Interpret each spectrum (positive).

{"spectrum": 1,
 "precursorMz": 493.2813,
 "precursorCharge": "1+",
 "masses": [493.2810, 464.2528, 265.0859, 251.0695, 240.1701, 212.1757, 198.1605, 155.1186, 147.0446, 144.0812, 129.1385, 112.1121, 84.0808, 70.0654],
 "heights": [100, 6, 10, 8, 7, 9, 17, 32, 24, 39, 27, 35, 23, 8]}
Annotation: [M+H]+ of C28H36N4O4; a weak lead is O=C1C2c3cc(ccc3OC2c2ccc(O)cc2)C2CC(O)=NCCCN1CCCCNCCCN2 or something close to it. Class: 2-arylbenzofuran flavonoids. RT = 1.1 min.
Annotated peaks: m/z 70.0654 C4H8N+ | m/z 84.0808 C5H10N+ | m/z 112.1121 C7H14N+ | m/z 129.1385 C7H17N2+ | m/z 144.0812 C10H10N+ | m/z 147.0446 C9H7O2+ | m/z 155.1186 C8H15N2O+ | m/z 198.1605 C10H20N3O+ | m/z 212.1757 C11H22N3O+ | m/z 240.1701 C12H22N3O2+ | m/z 251.0695 C16H11O3+ | m/z 265.0859 C17H13O3+ | m/z 464.2528 C27H34N3O4+ (loss of CH3N) | m/z 493.2810 C28H37N4O4+ precursor
Candidates for C28H36N4O4 [M+H]+, with the chance of each: O=C1C2c3cc(ccc3OC2c2ccc(O)cc2)C2CC(O)=NCCCN1CCCCNCCCN2, p=0.36 | O=C1CC2NCCCNCCCCN(CCCN1)C(=O)C1c3c(cccc32)OC1c1ccc(O)cc1, p=0.12 | O=C1CC2NCCCNCCCCN(CCCN1)C(=O)C=Cc1ccc(O)c(c1)Oc1ccc2cc1, p=0.09 | O=C1CC2NCCCCNCCCN(CCCN1)C(=O)C1c3cc2ccc3OC1c1ccc(O)cc1, p=0.06 | something else, p=0.37

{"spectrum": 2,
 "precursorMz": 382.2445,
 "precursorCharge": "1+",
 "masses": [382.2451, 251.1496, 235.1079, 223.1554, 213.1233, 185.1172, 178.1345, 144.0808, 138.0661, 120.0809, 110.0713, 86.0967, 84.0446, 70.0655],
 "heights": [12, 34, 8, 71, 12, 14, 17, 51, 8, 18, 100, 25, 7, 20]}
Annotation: [M+H]+ of C18H31N5O4; a weak lead is CCC(C)C(NC(=O)C(Cc1cnc[nH]1)NC(=O)C(N)CC(C)C)C(=O)O or something close to it. Class: Polypeptides. RT = 1.2 min.
Annotated peaks: m/z 70.0655 C4H8N+ | m/z 84.0446 C4H6NO+ | m/z 86.0967 C5H12N+ | m/z 110.0713 C5H8N3+ | m/z 120.0809 C8H10N+ | m/z 138.0661 C6H8N3O+ | m/z 144.0808 C10H10N+ | m/z 178.1345 C10H16N3+ | m/z 185.1172 C10H17O3+ | m/z 213.1233 C10H17N2O3+ | m/z 223.1554 C11H19N4O+ | m/z 235.1079 C12H15N2O3+ | m/z 251.1496 C12H19N4O2+ | m/z 382.2451 C18H32N5O4+ precursor

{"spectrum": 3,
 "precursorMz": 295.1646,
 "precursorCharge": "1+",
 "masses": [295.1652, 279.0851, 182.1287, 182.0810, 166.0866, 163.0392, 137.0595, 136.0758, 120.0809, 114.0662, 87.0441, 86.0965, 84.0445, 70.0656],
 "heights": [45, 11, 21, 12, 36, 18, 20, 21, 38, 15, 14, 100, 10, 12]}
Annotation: [M+H]+ of C15H22N2O4; a weak lead is H-Leu-Tyr-OH, CC(C)CC(N)C(=O)NC(Cc1ccc(O)cc1)C(=O)O or something close to it. Class: Carboxylic acids and derivatives. RT = 1.2 min.
Annotated peaks: m/z 70.0656 C4H8N+ | m/z 84.0445 C4H6NO+ | m/z 86.0965 C5H12N+ | m/z 87.0441 C4H7O2+ | m/z 120.0809 C8H10N+ | m/z 136.0758 C8H10NO+ | m/z 137.0595 C8H9O2+ | m/z 163.0392 C9H7O3+ | m/z 166.0866 C9H12NO2+ | m/z 182.0810 C9H12NO3+ | m/z 295.1652 C15H23N2O4+ precursor

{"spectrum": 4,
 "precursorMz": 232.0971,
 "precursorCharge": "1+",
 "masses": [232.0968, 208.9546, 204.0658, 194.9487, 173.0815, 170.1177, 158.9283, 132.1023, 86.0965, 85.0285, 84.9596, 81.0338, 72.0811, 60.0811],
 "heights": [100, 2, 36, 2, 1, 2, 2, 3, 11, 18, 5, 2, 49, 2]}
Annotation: Best ion formula, uncertain: C13H14NO3+. The call may need more than this one scan. RT = 1.2 min

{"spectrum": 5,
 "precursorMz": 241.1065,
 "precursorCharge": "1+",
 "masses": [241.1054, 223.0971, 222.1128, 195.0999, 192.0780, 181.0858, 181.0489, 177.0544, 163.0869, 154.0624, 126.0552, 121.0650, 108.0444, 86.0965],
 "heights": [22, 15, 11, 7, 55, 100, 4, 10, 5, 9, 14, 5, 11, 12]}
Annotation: Neutral losses: H2O to 223.0971, C2H4O2 to 181.0858. Small ions: 86.0965 C5H12N+. No confident formula. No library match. RT = 1.2 min

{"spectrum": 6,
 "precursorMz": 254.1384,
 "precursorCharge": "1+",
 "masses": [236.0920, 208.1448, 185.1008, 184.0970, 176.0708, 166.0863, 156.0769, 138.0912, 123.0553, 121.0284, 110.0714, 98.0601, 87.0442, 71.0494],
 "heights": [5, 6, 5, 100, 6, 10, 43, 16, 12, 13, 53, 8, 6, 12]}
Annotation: Best ion formula, uncertain: C13H20NO4+. RT = 1.2 min.
Annotated peaks: m/z 71.0494 C4H7O+ | m/z 87.0442 C4H7O2+ | m/z 98.0601 C5H8NO+ | m/z 121.0284 C7H5O2+ | m/z 138.0912 C8H12NO+ | m/z 166.0863 C9H12NO2+ (loss of C4H8O2) | m/z 176.0708 C10H10NO2+ (loss of C3H10O2) | m/z 184.0970 C9H14NO3+ (loss of C4H6O)

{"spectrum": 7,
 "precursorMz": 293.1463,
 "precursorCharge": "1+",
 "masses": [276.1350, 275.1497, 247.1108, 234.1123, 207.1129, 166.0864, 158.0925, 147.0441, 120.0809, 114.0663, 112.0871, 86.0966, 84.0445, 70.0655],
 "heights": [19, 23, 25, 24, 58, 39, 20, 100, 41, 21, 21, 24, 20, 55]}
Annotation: Small ions: 158.0925 C6H12N3O2+, 120.0809 C8H10N+, 86.0966 C5H12N+, 84.0445 C4H6NO+, 70.0655 C4H8N+. Possible markers: 120.0809 (phenylalanine immonium), 86.0966 (leucine or isoleucine immonium), 84.0445 (glutamate or glutamine fragment). No confident formula. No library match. RT = 1.2 min

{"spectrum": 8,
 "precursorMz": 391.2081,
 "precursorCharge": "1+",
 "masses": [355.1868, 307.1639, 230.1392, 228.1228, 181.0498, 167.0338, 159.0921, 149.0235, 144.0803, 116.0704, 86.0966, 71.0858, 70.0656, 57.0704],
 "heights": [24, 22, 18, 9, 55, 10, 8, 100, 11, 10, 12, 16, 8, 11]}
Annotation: Neutral losses: 2 H2O to 355.1868. Small ions: 159.0921 C10H11N2+, 144.0803 C10H10N+, 116.0704 C5H10NO2+, 86.0966 C5H12N+, 71.0858 C5H11+, 70.0656 C4H8N+, 57.0704 C4H9+. No confident formula. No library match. RT = 1.2 min

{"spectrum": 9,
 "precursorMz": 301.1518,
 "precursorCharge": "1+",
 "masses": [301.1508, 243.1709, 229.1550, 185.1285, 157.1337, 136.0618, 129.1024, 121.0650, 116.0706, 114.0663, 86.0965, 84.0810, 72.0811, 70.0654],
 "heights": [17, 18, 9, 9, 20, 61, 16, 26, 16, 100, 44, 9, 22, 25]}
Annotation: Best ion formula, uncertain: C15H22N2NaO3+. The call may need more than this one scan. RT = 1.2 min.
Annotated peaks: m/z 70.0654 C4H8N+ | m/z 72.0811 C4H10N+ | m/z 84.0810 C5H10N+ | m/z 86.0965 C5H12N+ | m/z 121.0650 C8H9O+ | m/z 129.1024 C6H13N2O+ | m/z 157.1337 C8H17N2O+ | m/z 185.1285 C9H17N2O2+ | m/z 229.1550 C11H21N2O3+ (loss of C4HNa) | m/z 301.1508 C15H22N2NaO3+ precursor
Candidates for C15H22N2O3 [M+Na]+, with the chance of each: H-Leu-Phe-OH, CC(C)CC(N)C(=O)NC(Cc1ccccc1)C(=O)O, p=0.04 | H-Ile-Phe, CCC(C)C(N)C(=O)NC(Cc1ccccc1)C(=O)O, p=0.03 | Phenylalanylisoleucine, CCC(C)C(NC(=O)C(N)Cc1ccccc1)C(=O)O, p=0.03 | something else, p=0.90

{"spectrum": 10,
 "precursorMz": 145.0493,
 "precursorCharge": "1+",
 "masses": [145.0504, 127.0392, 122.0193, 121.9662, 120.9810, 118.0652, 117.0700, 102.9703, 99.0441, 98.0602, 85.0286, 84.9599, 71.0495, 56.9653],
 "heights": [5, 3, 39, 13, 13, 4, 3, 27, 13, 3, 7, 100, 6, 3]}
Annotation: Best ion formula, uncertain: C6H9O4+. Some main peaks are unassigned, so the spectrum may be mixed. RT = 1.3 min

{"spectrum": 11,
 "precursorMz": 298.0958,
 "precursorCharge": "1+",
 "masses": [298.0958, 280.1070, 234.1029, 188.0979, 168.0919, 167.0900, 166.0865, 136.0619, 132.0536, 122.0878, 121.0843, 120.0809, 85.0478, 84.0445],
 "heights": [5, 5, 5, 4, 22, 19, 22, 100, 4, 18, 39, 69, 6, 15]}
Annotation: [M+H]+ of C11H15N5O3S; best candidate, uncertain: 5'-methylthioadenosine, CSCC1OC(n2cnc3c(N)ncnc32)C(O)C1O. Class: 5'-deoxyribonucleosides. RT = 1.3 min.
Annotated peaks: m/z 84.0445 C4H6NO+ | m/z 120.0809 C8H10N+ | m/z 136.0619 C5H6N5+ | m/z 166.0865 C9H12NO2+ | m/z 298.0958 C11H16N5O3S+ precursor
Candidates for C11H15N5O3S [M+H]+, with the chance of each: 5'-methylthioadenosine, CSCC1OC(n2cnc3c(N)ncnc32)C(O)C1O, p=0.56 | something else, p=0.44

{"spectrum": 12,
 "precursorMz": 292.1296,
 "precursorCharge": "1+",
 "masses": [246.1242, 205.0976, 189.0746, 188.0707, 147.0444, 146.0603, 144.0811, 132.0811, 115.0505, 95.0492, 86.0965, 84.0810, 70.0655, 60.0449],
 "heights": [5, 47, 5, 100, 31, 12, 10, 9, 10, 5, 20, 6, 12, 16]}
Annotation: [M+H]+ of C14H17N3O4; probably NC(CO)C(=O)NC(Cc1c[nH]c2ccccc12)C(=O)O or a near isomer. Class: Carboxylic acids and derivatives. RT = 1.3 min.
Annotated peaks: m/z 60.0449 C2H6NO+ | m/z 70.0655 C4H8N+ | m/z 84.0810 C5H10N+ | m/z 86.0965 C5H12N+ | m/z 95.0492 C6H7O+ | m/z 115.0505 C4H7N2O2+ | m/z 132.0811 C9H10N+ | m/z 144.0811 C10H10N+ | m/z 146.0603 C9H8NO+ | m/z 147.0444 C9H7O2+ | m/z 188.0707 C11H10NO2+ | m/z 205.0976 C11H13N2O2+ (loss of C3H5NO2) | m/z 246.1242 C13H16N3O2+ (loss of CH2O2)
Candidates for C14H17N3O4 [M+H]+, with the chance of each: NC(CO)C(=O)NC(Cc1c[nH]c2ccccc12)C(=O)O, p=0.73 | something else, p=0.27

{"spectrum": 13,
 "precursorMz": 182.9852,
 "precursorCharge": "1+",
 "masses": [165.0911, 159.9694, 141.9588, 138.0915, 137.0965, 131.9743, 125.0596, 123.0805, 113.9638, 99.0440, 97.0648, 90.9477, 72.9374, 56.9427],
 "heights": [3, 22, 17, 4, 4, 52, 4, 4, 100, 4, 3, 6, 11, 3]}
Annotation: Likely inorganic or metal-containing ion. RT = 1.5 min

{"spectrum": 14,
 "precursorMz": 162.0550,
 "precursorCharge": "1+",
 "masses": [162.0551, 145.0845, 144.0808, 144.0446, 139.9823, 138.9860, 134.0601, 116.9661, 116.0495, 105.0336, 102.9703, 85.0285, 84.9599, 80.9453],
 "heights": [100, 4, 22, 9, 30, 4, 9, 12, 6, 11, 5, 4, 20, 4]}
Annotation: Ion formula C9H8NO2+; adduct and structure open. A better scan would help confirm this. RT = 1.5 min

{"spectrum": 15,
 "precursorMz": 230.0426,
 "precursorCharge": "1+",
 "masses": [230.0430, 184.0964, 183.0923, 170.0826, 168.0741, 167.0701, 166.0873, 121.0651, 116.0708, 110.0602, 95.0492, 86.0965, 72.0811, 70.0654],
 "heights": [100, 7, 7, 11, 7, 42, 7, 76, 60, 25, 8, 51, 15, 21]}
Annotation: Best ion formula, uncertain: C10H9NNaO4+. Another ion of the same compound would help confirm this. RT = 1.5 min

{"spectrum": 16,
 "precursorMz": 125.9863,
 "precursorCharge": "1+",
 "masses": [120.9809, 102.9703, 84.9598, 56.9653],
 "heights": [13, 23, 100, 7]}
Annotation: Reads as calcium adduct ion (CaC3H4NO2+). RT = 1.5 min

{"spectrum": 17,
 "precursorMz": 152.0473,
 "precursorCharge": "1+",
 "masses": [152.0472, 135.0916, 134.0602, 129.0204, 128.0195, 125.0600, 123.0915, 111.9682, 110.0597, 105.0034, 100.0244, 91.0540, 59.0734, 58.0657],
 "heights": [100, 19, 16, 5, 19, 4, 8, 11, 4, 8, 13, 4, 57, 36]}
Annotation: Small ions: 91.0540 C7H7+, 58.0657 C3H8N+. No confident formula. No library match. RT = 1.5 min

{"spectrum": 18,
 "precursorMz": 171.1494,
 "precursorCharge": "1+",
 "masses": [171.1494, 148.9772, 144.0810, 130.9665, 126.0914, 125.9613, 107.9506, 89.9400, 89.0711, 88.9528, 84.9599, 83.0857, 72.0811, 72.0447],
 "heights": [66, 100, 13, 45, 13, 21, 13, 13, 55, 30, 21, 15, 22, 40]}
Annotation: Best ion formula, uncertain: C9H19N2O+. Some main peaks are unassigned, so the spectrum may be mixed. RT = 1.6 min

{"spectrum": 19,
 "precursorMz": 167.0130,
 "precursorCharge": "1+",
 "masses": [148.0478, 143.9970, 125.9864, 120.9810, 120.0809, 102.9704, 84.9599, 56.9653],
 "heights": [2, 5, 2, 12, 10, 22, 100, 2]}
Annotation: Reads as calcium adduct ion (CaC5H7N2O2+). RT = 1.6 min

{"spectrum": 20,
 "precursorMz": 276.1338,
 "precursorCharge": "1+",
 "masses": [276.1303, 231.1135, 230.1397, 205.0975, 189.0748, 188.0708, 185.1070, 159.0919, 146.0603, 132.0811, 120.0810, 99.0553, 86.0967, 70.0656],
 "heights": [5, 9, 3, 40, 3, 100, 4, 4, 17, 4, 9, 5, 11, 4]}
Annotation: [M+H]+ of C14H17N3O3; probably Alanyl-tryptophan, CC(N)C(=O)NC(Cc1c[nH]c2ccccc12)C(=O)O or a near isomer. Class: Carboxylic acids and derivatives. RT = 1.6 min.
Annotated peaks: m/z 70.0656 C4H8N+ | m/z 86.0967 C5H12N+ | m/z 99.0553 C4H7N2O+ | m/z 120.0810 C8H10N+ | m/z 132.0811 C9H10N+ | m/z 146.0603 C9H8NO+ | m/z 188.0708 C11H10NO2+ (loss of C3H8N2O) | m/z 205.0975 C11H13N2O2+ (loss of C3H5NO) | m/z 231.1135 C13H15N2O2+ (loss of CH3NO)
Candidates for C14H17N3O3 [M+H]+, with the chance of each: Alanyl-tryptophan, CC(N)C(=O)NC(Cc1c[nH]c2ccccc12)C(=O)O, p=0.71 | something else, p=0.29

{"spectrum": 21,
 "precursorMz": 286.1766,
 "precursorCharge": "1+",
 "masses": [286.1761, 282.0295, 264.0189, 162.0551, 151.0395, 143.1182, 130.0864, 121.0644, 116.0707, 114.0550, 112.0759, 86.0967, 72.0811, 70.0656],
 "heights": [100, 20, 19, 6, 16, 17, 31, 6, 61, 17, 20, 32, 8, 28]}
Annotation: Likely formula C13H23N3O4 ([M+H]+, ion C13H24N3O4+). Class: Carboxylic acids and derivatives. RT = 1.6 min.
Annotated peaks: m/z 70.0656 C4H8N+ | m/z 72.0811 C4H10N+ | m/z 86.0967 C5H12N+ | m/z 112.0759 C6H10NO+ | m/z 114.0550 C5H8NO2+ | m/z 116.0707 C5H10NO2+ | m/z 121.0644 C8H9O+ | m/z 130.0864 C6H12NO2+ | m/z 143.1182 C7H15N2O+ | m/z 151.0395 C8H7O3+ | m/z 286.1761 C13H24N3O4+ precursor
Candidates for C13H23N3O4 [M+H]+, with the chance of each: CC(C)CC(N)C(=O)NCC(=O)N1CCCC1C(=O)O, p=0.21 | Ile-Gly-Pro, CCC(C)C(N)C(=O)NCC(=O)N1CCCC1C(=O)O, p=0.14 | Gly-Leu-Pro, CC(C)CC(NC(=O)CN)C(=O)N1CCCC1C(=O)O, p=0.10 | Gly-Ile-Pro, CCC(C)C(NC(=O)CN)C(=O)N1CCCC1C(=O)O, p=0.05 | Val-Ala-Pro, CC(NC(=O)C(N)C(C)C)C(=O)N1CCCC1C(=O)O, p=0.05 | something else, p=0.45

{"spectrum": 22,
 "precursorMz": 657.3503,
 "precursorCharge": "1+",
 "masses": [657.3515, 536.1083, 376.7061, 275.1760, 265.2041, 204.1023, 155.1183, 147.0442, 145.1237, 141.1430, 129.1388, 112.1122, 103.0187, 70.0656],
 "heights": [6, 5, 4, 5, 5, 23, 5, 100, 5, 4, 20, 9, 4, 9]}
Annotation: Small ions: 155.1183 C8H15N2O+, 129.1388 C7H17N2+, 112.1122 C7H14N+, 70.0656 C4H8N+. Formula candidates: C32H54N2O10P+, score 0.10. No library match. RT = 1.6 min

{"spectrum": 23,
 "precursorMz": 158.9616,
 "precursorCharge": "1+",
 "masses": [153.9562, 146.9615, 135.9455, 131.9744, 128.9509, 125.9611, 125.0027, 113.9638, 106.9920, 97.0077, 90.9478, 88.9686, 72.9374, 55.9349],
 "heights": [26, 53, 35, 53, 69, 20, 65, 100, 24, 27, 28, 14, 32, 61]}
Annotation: Likely inorganic or metal-containing ion. RT = 1.6 min

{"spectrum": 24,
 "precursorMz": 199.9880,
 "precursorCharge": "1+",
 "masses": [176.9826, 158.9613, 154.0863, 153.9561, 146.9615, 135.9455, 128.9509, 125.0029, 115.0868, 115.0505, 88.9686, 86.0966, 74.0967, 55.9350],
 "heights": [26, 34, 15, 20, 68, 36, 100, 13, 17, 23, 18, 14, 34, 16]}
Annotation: Likely inorganic or metal-containing ion. RT = 1.6 min

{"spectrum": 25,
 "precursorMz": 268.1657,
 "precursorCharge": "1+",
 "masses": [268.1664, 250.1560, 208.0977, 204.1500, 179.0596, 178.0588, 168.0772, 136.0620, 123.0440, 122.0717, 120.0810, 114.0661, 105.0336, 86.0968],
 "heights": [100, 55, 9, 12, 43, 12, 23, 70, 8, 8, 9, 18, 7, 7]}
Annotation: Best ion formula, uncertain: C13H22N3O3+. Another ion of the same compound would help confirm this. RT = 1.6 min.
Annotated peaks: m/z 86.0968 C5H12N+ | m/z 105.0336 C7H5O+ | m/z 114.0661 C4H8N3O+ | m/z 120.0810 C8H10N+ | m/z 122.0717 C6H8N3+ | m/z 123.0440 C7H7O2+ | m/z 168.0772 C7H10N3O2+ | m/z 204.1500 C12H18N3+ (loss of CH2O2 + H2O) | m/z 208.0977 C11H14NO3+ (loss of C2H8N2) | m/z 250.1560 C13H20N3O2+ (loss of H2O) | m/z 268.1664 C13H22N3O3+ precursor

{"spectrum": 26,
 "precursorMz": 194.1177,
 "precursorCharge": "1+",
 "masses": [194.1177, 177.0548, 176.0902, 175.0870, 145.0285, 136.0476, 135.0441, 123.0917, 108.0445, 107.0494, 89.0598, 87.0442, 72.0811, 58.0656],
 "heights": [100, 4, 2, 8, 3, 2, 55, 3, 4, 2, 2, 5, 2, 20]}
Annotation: [M]+ of C11H16NO2; best candidate, uncertain: (4-carboxyphenyl)methyl-trimethylazanium, C[N+](C)(C)Cc1ccc(C(=O)O)cc1. RT = 1.6 min.
Annotated peaks: m/z 58.0656 C3H8N+ | m/z 87.0442 C4H7O2+ | m/z 107.0494 C7H7O+ (loss of C4H9NO) | m/z 108.0445 C6H6NO+ (loss of C5H10O) | m/z 135.0441 C8H7O2+ (loss of C3H9N) | m/z 194.1177 C11H16NO2+ precursor
Candidates for C11H16NO2 [M]+, with the chance of each: (4-carboxyphenyl)methyl-trimethylazanium, C[N+](C)(C)Cc1ccc(C(=O)O)cc1, p=0.54 | (3-carboxyphenyl)methyl-trimethylazanium, C[N+](C)(C)Cc1cccc(C(=O)O)c1, p=0.06 | something else, p=0.40

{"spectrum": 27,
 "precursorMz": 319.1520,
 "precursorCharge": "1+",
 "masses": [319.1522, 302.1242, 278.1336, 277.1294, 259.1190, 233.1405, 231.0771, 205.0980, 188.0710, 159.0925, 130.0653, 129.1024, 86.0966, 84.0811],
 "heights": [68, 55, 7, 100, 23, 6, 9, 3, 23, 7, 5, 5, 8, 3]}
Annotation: Best ion formula, uncertain: C14H19N6O3+. A better scan would help confirm this. RT = 1.6 min.
Annotated peaks: m/z 86.0966 C5H12N+ | m/z 129.1024 C6H13N2O+ | m/z 130.0653 C9H8N+ | m/z 159.0925 C10H11N2+ | m/z 188.0710 C11H10NO2+ | m/z 231.0771 C12H11N2O3+ (loss of C2H8N4) | m/z 233.1405 C12H17N4O+ (loss of C2H2N2O2) | m/z 259.1190 C13H15N4O2+ (loss of CH4N2O) | m/z 277.1294 C13H17N4O3+ (loss of CH2N2) | m/z 302.1242 C14H16N5O3+ (loss of NH3) | m/z 319.1522 C14H19N6O3+ precursor

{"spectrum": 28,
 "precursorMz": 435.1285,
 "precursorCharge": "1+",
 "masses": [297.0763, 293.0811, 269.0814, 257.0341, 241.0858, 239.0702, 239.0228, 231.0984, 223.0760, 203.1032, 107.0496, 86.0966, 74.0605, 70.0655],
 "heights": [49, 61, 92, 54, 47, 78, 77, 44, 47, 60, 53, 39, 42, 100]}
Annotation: Small ions: 107.0496 C7H7O+, 86.0966 C5H12N+, 74.0605 C3H8NO+, 70.0655 C4H8N+. Possible markers: 86.0966 (leucine or isoleucine immonium), 70.0655 (proline immonium). No confident formula. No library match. RT = 1.6 min

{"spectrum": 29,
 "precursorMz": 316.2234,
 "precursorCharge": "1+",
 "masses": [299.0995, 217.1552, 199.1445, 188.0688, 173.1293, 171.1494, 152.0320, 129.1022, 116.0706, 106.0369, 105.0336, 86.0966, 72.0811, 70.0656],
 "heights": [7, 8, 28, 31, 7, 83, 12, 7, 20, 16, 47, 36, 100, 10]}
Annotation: [M+H]+ of C15H29N3O4; a weak lead is CC(C)C(N)C(=O)NC(C(=O)NC(C(=O)O)C(C)C)C(C)C or something close to it. Class: Polypeptides. RT = 1.7 min.
Annotated peaks: m/z 70.0656 C4H8N+ | m/z 72.0811 C4H10N+ | m/z 86.0966 C5H12N+ | m/z 105.0336 C7H5O+ | m/z 116.0706 C5H10NO2+ | m/z 129.1022 C6H13N2O+ | m/z 171.1494 C9H19N2O+ | m/z 173.1293 C8H17N2O2+ | m/z 199.1445 C10H19N2O2+ | m/z 217.1552 C10H21N2O3+ (loss of C5H9NO)
Candidates for C15H29N3O4 [M+H]+, with the chance of each: CC(C)C(N)C(=O)NC(C(=O)NC(C(=O)O)C(C)C)C(C)C, p=0.67 | something else, p=0.33
